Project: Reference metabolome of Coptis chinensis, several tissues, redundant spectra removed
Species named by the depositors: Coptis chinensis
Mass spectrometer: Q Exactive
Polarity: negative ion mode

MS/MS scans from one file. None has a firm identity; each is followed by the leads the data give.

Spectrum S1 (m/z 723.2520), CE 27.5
{97.0296, 10} "C5H5O2-"
{164.0479, 31} "C9H8O3-•"
{176.0113, 10}
{179.0716, 30} "C10H11O3-"
{191.0352, 42} "C10H7O4-"
{205.0505, 20} "C11H9O4-"
{206.0584, 34} "C11H10O4-•"
{221.0821, 39} "C12H13O4-"
{223.0608, 25} "C11H11O5-"
{250.0488, 25} "C12H10O6-•"
{265.0719, 100} "C13H13O6-"
{463.1602, 14} "C23H27O10-"
{483.1508, 39} "C22H27O12-"
{723.2509, 81} "C34H43O17- (precursor)"
-> Tentative composition C34H43O17-.

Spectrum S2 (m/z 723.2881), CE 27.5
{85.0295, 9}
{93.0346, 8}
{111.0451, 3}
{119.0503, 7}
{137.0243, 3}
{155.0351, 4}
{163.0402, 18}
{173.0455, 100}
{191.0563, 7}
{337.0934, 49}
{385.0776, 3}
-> Candidate ion formulas, none certain: C35H47O16-, score 0.80. If right, neutral C35H48O16, [M-H]-. Under C35H47O16-: assigned ions: 337.0934 C16H17O8-, 191.0563 C7H11O6-, 173.0455 C7H9O5-, 163.0402 C9H7O3-, 155.0351 C7H7O4-, 119.0503 C8H7O-, 93.0346 C6H5O-, 85.0295 C4H5O2-. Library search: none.

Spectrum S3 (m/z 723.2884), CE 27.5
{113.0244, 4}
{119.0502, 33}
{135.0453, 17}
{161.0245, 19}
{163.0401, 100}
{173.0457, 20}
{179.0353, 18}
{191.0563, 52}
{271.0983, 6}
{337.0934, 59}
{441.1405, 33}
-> Candidate ion formulas, none certain: C35H47O16-, score 0.74. If right, neutral C35H48O16, [M-H]-. Under C35H47O16-: assigned ions: 441.1405 C20H25O11-, 337.0934 C16H17O8-, 271.0983 C16H15O4-, 191.0563 C7H11O6-, 179.0353 C9H7O4-, 173.0457 C7H9O5-, 163.0401 C9H7O3-, 161.0245 C9H5O3-, 135.0453 C8H7O2-, 119.0502 C8H7O-, 113.0244 C5H5O3-. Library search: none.
